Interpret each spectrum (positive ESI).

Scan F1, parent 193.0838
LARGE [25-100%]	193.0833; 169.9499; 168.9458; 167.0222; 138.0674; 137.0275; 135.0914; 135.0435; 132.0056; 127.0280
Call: Ion formula C9H14NaO3+; adduct and structure open. This ion alone may not settle the call. Retention time: 138 s.

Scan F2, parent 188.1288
LARGE [25-100%]	170.1180 [C9H16NO2+ (H2O lost)]; 107.0865 [C8H11+ (CH7NO3 lost)]
SMALL [0-25%]	172.1178; 136.9611; 135.0802 [C9H11O+ (2 H2O + NH3 lost)]; 124.1105; 123.0785; 100.9938; 95.0164; 83.0882
Call: C9H18NO3+; most likely C9H17NO3 as [M+H]+. No structure assigned. Confidence 0.76. Retention time: 137 s.
Possible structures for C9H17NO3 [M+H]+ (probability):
- 8-amino-7-oxononanoic acid, CC(N)C(=O)CCCCCC(=O)O 32%
- 9-amino-8-oxononanoic acid, NCC(=O)CCCCCCC(=O)O 5%
- not listed 63%

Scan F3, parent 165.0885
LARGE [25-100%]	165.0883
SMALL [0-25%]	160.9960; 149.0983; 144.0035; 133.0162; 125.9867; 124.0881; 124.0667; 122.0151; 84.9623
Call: Ion formula C8H14NaO2+; adduct and structure open. This ion alone may not settle the call. Retention time: 139 s.

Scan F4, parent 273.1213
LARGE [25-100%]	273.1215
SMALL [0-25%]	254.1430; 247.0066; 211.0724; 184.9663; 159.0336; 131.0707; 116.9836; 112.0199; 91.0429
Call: Best ion formula, uncertain: C13H18N2NaO3+. This ion alone may not settle the call. Retention time: 146 s.

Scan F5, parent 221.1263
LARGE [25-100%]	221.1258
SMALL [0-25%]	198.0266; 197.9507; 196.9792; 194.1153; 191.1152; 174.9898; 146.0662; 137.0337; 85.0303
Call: Neutral losses: HCN to 194.1153, CH2O to 191.1152. Retention time: 151 s.

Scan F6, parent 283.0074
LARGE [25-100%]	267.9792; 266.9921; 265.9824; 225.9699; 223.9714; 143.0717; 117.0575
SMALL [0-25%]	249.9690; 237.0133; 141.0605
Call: Ion formula C11H12BrN2O2+; adduct and structure open. Retention time: 141 s.

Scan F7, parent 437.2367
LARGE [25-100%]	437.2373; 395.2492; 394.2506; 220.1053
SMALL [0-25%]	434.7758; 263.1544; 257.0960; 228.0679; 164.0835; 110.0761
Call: Best ion formula, uncertain: C18H38NaO10+. This ion alone may not settle the call. Some main peaks are unassigned, so the spectrum may be mixed. Retention time: 137 s.

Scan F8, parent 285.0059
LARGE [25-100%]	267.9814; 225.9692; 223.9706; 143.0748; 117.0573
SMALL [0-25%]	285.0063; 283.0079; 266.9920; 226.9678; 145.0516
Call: Unknown. Retention time: 141 s.

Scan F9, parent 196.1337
LARGE [25-100%]	196.1340 [C11H18NO2+ precursor]; 154.1225 [C9H16NO+ (C2H2O lost)]; 137.0964 [C9H13O+ (C2H5NO lost)]
SMALL [0-25%]	178.1239; 155.1260; 138.0708; 136.1117 [C9H14N+ (C2H4O2 lost)]; 119.0856; 109.0983; 109.0659
Call: Ion formula C11H18NO2+; adduct and structure open. This scan alone may not settle the call. Confidence 0.97. Retention time: 153 s.

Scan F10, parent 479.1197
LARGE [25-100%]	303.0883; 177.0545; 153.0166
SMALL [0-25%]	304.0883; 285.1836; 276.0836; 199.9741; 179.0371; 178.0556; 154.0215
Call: Best ion formula, uncertain: C22H23O12+. This scan alone may not settle the call. Retention time: 155 s.

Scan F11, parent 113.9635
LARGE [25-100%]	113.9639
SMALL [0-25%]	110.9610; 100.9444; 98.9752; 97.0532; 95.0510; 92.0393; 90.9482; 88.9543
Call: Reads as inorganic or metal-containing ion. Confidence 0.65. Retention time: 146 s.

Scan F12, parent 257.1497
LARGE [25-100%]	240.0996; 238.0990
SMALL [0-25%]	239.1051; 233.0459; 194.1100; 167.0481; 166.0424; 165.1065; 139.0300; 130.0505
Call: Best ion formula, uncertain: C12H21N2O4+. This scan alone may not settle the call. Some main peaks are unassigned, so the spectrum may be mixed. Retention time: 145 s.

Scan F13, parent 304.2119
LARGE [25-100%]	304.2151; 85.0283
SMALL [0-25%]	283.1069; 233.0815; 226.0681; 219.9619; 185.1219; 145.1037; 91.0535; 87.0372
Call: Fragments with one fitting formula: 91.0535 C7H7+, 85.0283 C4H5O2+. Possible markers: 91.0535 (benzyl or tropylium). Retention time: 153 s.

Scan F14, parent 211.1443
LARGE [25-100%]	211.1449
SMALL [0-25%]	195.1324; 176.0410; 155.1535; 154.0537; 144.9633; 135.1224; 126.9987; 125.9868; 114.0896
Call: Best ion formula, uncertain: C11H19N2O2+. Retention time: 138 s.

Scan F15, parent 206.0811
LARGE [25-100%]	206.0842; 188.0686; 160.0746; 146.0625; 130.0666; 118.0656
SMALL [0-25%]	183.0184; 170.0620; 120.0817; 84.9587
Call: Neutral losses: CH2O2 to 160.0746, C3H2O3 to 120.0817. Fragments with one fitting formula: 118.0656 C8H8N+. Retention time: 149 s.

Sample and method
Species: Homo sapiens
MS platform: maXis 4G
Preparation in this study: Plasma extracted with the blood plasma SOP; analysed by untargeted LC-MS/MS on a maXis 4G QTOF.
Clinical group: liver cirrhosis
Material: blood plasma
Dataset: Nobel twin study blood plasma
